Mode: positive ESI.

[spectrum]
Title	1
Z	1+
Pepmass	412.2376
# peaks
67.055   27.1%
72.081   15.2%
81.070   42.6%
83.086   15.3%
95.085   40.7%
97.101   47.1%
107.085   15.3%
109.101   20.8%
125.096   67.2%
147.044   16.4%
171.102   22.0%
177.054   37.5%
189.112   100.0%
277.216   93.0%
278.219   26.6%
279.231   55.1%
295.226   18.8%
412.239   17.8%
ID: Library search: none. No confident formula. Fragments with one fitting formula: 109.101 C8H13+, 107.085 C8H11+, 97.101 C7H13+, 95.085 C7H11+, 83.086 C6H11+, 81.070 C6H9+, 72.081 C4H10N+, 67.055 C5H7+. It comes off at 3.2 min.

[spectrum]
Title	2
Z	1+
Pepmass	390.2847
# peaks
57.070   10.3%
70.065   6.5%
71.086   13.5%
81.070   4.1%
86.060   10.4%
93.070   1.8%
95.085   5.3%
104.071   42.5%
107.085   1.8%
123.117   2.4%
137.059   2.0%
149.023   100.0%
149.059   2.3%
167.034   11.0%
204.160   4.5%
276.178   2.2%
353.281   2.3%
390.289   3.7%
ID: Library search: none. No confident formula. Fragments with one fitting formula: 104.071 C4H10NO2+, 95.085 C7H11+, 86.060 C4H8NO+, 71.086 C5H11+, 70.065 C4H8N+, 57.070 C4H9+. It comes off at 3.2 min.

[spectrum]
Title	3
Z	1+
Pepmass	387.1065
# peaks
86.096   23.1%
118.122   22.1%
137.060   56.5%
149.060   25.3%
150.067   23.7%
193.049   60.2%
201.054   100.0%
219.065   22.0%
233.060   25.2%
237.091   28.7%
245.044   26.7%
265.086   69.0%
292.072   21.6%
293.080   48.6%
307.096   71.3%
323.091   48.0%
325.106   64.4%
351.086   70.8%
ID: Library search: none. No confident formula. Losses from the precursor: 2 H2O to 351.086, CH2O2 + H2O to 323.091. Fragments with one fitting formula: 118.122 C6H16NO+, 86.096 C5H12N+. Commonly read as 86.096 (leucine or isoleucine immonium), though other structures fit. It comes off at 3.2 min.

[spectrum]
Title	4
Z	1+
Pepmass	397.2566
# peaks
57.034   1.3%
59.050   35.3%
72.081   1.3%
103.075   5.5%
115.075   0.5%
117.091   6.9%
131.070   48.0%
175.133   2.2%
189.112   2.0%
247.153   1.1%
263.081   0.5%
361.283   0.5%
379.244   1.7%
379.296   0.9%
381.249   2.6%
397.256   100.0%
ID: C20H38NaO6+; most likely C20H38O6 as [M+Na]+. No structure assigned. This ion alone may not settle the call. Confidence 0.73. It comes off at 3.3 min.
Annotated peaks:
  59.050 C3H7O+
  103.075 C5H11O2+
  117.091 C6H13O2+
  131.070 C6H11O3+
  175.133 C9H19O3+
  189.112 C9H17O4+
  397.256 precursor

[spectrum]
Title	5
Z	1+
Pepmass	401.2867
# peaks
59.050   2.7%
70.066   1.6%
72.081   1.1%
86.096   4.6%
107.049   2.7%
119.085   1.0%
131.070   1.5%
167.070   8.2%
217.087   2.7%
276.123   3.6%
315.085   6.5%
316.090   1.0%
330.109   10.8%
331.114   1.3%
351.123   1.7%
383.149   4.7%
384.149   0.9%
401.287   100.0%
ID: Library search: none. No confident formula. Fragments with one fitting formula: 86.096 C5H12N+, 72.081 C4H10N+, 70.066 C4H8N+, 59.050 C3H7O+. Commonly read as 86.096 (leucine or isoleucine immonium), though other structures fit. It comes off at 3.3 min.

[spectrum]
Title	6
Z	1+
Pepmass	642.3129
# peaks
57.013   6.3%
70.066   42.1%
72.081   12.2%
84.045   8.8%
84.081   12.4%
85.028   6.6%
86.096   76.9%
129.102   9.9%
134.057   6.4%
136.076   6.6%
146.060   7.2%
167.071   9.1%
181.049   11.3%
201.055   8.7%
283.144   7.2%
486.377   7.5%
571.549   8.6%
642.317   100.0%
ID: Best ion formula, uncertain: C35H45N3NaO7+. This ion alone may not settle the call. Confidence 0.69. It comes off at 3.3 min.
Annotated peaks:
  70.066 C4H8N+
  72.081 C4H10N+
  84.045 C4H6NO+
  84.081 C5H10N+
  85.028 C4H5O2+
  86.096 C5H12N+
  129.102 C6H13N2O+
  136.076 C8H10NO+
  146.060 C9H8NO+
  167.071 C9H11O3+
  181.049 C9H9O4+
  201.055 C12H9O3+
  642.317 precursor

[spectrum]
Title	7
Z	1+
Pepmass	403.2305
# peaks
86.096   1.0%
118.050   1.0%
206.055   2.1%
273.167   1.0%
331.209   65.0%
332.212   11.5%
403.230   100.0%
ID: C18H36NaO8+; most likely C18H36O8 as [M+Na]+. No structure assigned. Confidence 0.85. It comes off at 3.3 min.
Possible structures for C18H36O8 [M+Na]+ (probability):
  CC(O)COC(C)COC(C)COC(C)COC(C)COCCC(=O)O: 0.30
  CCC(C)COCCOCCOCCOCCOCCOCCC(=O)O: 0.12
  CC(O)COC(C)COC(C)COC(C)COC(C)COC(C)C(=O)O (in silico): 0.03
  other: 0.55

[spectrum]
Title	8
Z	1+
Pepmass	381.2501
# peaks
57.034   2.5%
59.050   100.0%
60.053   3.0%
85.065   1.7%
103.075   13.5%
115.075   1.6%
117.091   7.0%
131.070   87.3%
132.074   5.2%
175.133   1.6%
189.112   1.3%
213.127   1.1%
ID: C18H37O8+; most likely C18H36O8 as [M+H]+. No structure assigned. A better scan would help confirm this. Confidence 0.85. It comes off at 3.3 min.
Annotated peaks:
  59.050 C3H7O+
  103.075 C5H11O2+
  117.091 C6H13O2+
  131.070 C6H11O3+
Possible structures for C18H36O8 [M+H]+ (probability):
  CC(O)COC(C)COC(C)COC(C)COC(C)COC(C)C(=O)O (in silico): 0.14
  CC(O)COC(C)COC(C)COC(C)C(=O)OC(C)COC(C)CO: 0.04
  CC(O)COC(C)COC(C)COC(C)COC(C)COCCC(=O)O: 0.03
  other: 0.79

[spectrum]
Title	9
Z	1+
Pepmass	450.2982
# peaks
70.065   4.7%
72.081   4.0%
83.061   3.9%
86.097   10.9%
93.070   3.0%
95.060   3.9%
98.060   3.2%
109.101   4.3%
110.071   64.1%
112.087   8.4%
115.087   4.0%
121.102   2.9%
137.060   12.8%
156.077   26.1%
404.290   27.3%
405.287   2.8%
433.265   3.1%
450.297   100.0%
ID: Best ion formula, uncertain: C24H40N3O5+. Confidence 0.58. It comes off at 3.3 min.
Annotated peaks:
  70.065 C4H8N+
  72.081 C4H10N+
  83.061 C4H7N2+
  86.097 C5H12N+
  93.070 C7H9+
  95.060 C5H7N2+
  98.060 C5H8NO+
  109.101 C8H13+
  110.071 C5H8N3+
  112.087 C5H10N3+
  115.087 C5H11N2O+
  121.102 C9H13+
  137.060 C8H9O2+
  156.077 C6H10N3O2+
  404.290 C23H38N3O3+ (loss of CH2O2)
  450.297 precursor

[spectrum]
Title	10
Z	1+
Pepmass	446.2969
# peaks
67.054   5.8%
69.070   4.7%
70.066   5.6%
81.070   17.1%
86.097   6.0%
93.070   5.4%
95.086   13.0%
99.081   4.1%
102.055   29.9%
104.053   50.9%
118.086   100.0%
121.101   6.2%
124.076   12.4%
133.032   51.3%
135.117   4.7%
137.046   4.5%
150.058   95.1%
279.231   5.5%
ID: C23H44NO5S+; most likely C23H43NO5S as [M+H]+. No structure assigned. Likely class: Carboxylic acids and derivatives. A better scan would help confirm this. Confidence 0.78. It comes off at 3.3 min.
Annotated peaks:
  67.054 C5H7+
  69.070 C5H9+
  70.066 C4H8N+
  81.070 C6H9+
  86.097 C5H12N+
  93.070 C7H9+
  95.086 C7H11+
  99.081 C6H11O+
  102.055 C4H8NO2+
  104.053 C4H10NS+
  118.086 C5H12NO2+
  121.101 C9H13+
  124.076 C7H10NO+
  133.032 C5H9O2S+
  135.117 C10H15+
  150.058 C5H12NO2S+
  279.231 C18H31O2+

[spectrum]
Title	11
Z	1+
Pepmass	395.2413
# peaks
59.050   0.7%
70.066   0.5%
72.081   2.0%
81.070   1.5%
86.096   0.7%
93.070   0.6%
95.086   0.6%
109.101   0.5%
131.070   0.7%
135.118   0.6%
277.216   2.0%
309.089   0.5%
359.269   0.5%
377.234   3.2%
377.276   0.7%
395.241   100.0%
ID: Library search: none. Formula candidates: C23H31N4O2+, score 0.15. Fragments with one fitting formula: 135.118 C10H15+, 109.101 C8H13+, 95.086 C7H11+, 93.070 C7H9+, 86.096 C5H12N+, 81.070 C6H9+, 72.081 C4H10N+, 70.066 C4H8N+, 59.050 C3H7O+. Commonly read as 86.096 (leucine or isoleucine immonium), 70.066 (proline immonium), though other structures fit. It comes off at 3.3 min.

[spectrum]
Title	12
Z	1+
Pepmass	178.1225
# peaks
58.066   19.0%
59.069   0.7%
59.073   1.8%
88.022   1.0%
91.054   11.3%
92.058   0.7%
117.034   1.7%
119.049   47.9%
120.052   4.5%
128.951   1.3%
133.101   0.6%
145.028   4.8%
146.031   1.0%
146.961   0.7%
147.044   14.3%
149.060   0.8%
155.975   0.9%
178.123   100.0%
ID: C11H16NO+; most likely C11H16NO as [M]+. No structure assigned. Confidence 0.71. It comes off at 3.3 min.
Annotated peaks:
  58.066 C3H8N+
  91.054 C7H7+ (loss of C4H9NO)
  119.049 C8H7O+ (loss of C3H9N)
  178.123 precursor
Possible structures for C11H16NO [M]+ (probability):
  (2-formylphenyl)methyl-trimethylazanium, C[N+](C)(C)Cc1ccccc1C=O: 0.31
  trimethyl(phenacyl)azanium, C[N+](C)(C)CC(=O)c1ccccc1: 0.18
  (3-formylphenyl)methyl-trimethylazanium, C[N+](C)(C)Cc1cccc(C=O)c1: 0.11
  other: 0.40

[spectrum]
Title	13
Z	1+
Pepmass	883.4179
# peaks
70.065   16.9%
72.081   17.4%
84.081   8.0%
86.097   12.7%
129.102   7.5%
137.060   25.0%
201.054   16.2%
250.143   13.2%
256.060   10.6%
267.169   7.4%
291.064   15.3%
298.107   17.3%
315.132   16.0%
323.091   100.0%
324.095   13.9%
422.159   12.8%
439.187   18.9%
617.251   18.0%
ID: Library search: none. No confident formula. Fragments with one fitting formula: 86.097 C5H12N+, 84.081 C5H10N+, 72.081 C4H10N+, 70.065 C4H8N+. Commonly read as 70.065 (proline immonium), though other structures fit. It comes off at 3.4 min.

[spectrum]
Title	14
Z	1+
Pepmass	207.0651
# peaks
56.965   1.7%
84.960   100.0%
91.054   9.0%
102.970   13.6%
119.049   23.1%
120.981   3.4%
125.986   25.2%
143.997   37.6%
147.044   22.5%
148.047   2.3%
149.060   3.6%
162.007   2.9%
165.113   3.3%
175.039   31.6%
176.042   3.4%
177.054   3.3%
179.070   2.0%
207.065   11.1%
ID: Reads as calcium adduct ion (CaC5H15N2O4+). Confidence 0.87. It comes off at 3.4 min.

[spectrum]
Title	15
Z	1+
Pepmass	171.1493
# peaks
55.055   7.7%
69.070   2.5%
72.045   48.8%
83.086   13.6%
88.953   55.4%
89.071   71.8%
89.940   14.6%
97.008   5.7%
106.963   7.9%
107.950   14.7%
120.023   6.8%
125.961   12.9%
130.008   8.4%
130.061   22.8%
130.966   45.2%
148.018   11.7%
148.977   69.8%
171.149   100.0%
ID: C9H19N2O+; most likely C9H18N2O as [M+H]+. No structure assigned. Much of the strong signal is not assigned to this ion. It comes off at 3.4 min.

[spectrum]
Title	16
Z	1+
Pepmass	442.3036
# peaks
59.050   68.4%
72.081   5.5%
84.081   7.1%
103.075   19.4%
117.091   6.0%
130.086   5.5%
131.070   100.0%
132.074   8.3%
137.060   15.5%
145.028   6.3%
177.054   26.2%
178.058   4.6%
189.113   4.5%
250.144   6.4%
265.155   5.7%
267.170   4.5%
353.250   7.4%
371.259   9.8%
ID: Best ion formula, uncertain: C20H44NO9+. Confidence 0.50. It comes off at 3.4 min.
Annotated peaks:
  59.050 C3H7O+
  103.075 C5H11O2+
  117.091 C6H13O2+
  131.070 C6H11O3+
  137.060 C8H9O2+
  145.028 C9H5O2+
  177.054 C10H9O3+
  189.113 C9H17O4+

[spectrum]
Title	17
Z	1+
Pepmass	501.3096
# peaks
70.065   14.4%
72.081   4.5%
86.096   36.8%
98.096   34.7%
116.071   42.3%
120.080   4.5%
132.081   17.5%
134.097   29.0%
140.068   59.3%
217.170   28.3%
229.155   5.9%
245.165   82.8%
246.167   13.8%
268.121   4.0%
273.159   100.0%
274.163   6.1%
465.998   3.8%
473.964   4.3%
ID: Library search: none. No confident formula. Fragments with one fitting formula: 134.097 C9H12N+, 132.081 C9H10N+, 116.071 C5H10NO2+, 98.096 C6H12N+, 86.096 C5H12N+, 70.065 C4H8N+. Commonly read as 86.096 (leucine or isoleucine immonium), though other structures fit. It comes off at 3.4 min.

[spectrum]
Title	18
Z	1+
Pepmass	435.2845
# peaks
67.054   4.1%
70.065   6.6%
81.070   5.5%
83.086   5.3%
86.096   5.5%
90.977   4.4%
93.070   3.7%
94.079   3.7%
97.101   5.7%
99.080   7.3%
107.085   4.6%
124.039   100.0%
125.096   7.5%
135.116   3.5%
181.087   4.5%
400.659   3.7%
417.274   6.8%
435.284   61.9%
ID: Best ion formula, uncertain: C24H39N2O5+. Confidence 0.53. It comes off at 3.4 min.
Annotated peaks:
  67.054 C5H7+
  70.065 C4H8N+
  81.070 C6H9+
  83.086 C6H11+
  86.096 C5H12N+
  97.101 C7H13+
  99.080 C6H11O+
  107.085 C8H11+
  124.039 C6H6NO2+
  125.096 C8H13O+
  181.087 C10H13O3+
  417.274 C24H37N2O4+ (loss of H2O)
  435.284 precursor

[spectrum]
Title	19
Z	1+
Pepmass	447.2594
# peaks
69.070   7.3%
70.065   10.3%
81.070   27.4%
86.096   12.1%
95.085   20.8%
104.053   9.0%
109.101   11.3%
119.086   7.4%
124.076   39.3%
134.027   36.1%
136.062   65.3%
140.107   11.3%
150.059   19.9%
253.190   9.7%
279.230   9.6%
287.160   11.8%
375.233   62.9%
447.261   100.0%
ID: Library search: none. No confident formula. Fragments with one fitting formula: 119.086 C9H11+, 109.101 C8H13+, 95.085 C7H11+, 86.096 C5H12N+, 81.070 C6H9+, 70.065 C4H8N+, 69.070 C5H9+. Commonly read as 86.096 (leucine or isoleucine immonium), 70.065 (proline immonium), though other structures fit. It comes off at 3.4 min.

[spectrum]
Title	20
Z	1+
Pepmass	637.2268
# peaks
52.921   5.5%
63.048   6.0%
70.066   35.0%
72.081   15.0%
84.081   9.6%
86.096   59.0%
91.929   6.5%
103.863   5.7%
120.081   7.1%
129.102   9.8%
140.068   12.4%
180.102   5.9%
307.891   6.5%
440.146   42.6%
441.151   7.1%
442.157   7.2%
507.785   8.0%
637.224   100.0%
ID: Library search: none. No confident formula. Fragments with one fitting formula: 120.081 C8H10N+, 86.096 C5H12N+, 84.081 C5H10N+, 72.081 C4H10N+, 70.066 C4H8N+. Commonly read as 86.096 (leucine or isoleucine immonium), 84.081 (lysine or pipecolate immonium), 70.066 (proline immonium), though other structures fit. It comes off at 3.4 min.

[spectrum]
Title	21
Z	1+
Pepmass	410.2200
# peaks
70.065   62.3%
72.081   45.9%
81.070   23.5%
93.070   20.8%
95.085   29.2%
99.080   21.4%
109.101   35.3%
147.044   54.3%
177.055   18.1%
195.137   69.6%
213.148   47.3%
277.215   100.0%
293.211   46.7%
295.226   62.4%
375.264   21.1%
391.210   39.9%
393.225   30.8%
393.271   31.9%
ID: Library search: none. Formula candidates: C21H32NO7+, score 0.09. Fragments with one fitting formula: 109.101 C8H13+, 95.085 C7H11+, 93.070 C7H9+, 81.070 C6H9+, 72.081 C4H10N+, 70.065 C4H8N+. Commonly read as 70.065 (proline immonium), though other structures fit. It comes off at 3.5 min.

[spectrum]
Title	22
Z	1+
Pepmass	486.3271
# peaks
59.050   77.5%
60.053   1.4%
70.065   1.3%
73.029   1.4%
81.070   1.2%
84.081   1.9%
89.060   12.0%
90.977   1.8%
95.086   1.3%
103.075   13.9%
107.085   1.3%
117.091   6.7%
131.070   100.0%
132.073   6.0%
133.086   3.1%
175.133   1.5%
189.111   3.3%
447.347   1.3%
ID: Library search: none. Formula candidates: C22H48NO10+, score 0.31. Fragments with one fitting formula: 89.060 C4H9O2+, 59.050 C3H7O+. It comes off at 3.5 min.

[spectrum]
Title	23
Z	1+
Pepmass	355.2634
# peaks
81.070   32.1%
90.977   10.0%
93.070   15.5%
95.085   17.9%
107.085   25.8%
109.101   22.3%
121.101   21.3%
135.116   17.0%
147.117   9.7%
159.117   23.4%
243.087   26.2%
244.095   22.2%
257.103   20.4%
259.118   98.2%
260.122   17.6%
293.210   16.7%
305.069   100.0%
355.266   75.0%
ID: The ion is C24H35O2+. A better scan would help confirm this. Much of the strong signal is not assigned to this ion. It comes off at 3.5 min.

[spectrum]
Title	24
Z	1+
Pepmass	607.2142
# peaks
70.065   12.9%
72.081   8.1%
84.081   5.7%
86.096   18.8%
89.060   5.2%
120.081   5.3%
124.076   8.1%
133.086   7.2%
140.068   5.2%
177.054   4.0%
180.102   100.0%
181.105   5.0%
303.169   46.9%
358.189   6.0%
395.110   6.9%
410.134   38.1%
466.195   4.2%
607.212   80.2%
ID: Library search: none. No confident formula. Fragments with one fitting formula: 120.081 C8H10N+, 89.060 C4H9O2+, 86.096 C5H12N+, 84.081 C5H10N+, 72.081 C4H10N+, 70.065 C4H8N+. Commonly read as 86.096 (leucine or isoleucine immonium), though other structures fit. It comes off at 3.5 min.

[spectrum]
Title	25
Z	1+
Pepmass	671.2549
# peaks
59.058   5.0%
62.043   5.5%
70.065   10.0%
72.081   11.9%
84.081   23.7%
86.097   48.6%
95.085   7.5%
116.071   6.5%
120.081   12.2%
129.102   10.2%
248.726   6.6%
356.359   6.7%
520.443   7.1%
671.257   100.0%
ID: C35H40N2NaO10+; most likely C35H40N2O10 as [M+Na]+. No structure assigned. This ion alone may not settle the call. Confidence 0.78. It comes off at 3.5 min.
Annotated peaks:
  70.065 C4H8N+
  72.081 C4H10N+
  84.081 C5H10N+
  86.097 C5H12N+
  95.085 C7H11+
  116.071 C5H10NO2+
  120.081 C8H10N+
  129.102 C6H13N2O+
  671.257 precursor

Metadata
Species: Mus musculus
Instrument: Q Exactive
Material: feces
Method: C18 UHPLC, Q Exactive, positive mode
Strain: C57BL/6N
Study: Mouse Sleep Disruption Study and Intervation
Keywords: Sleep Disruption
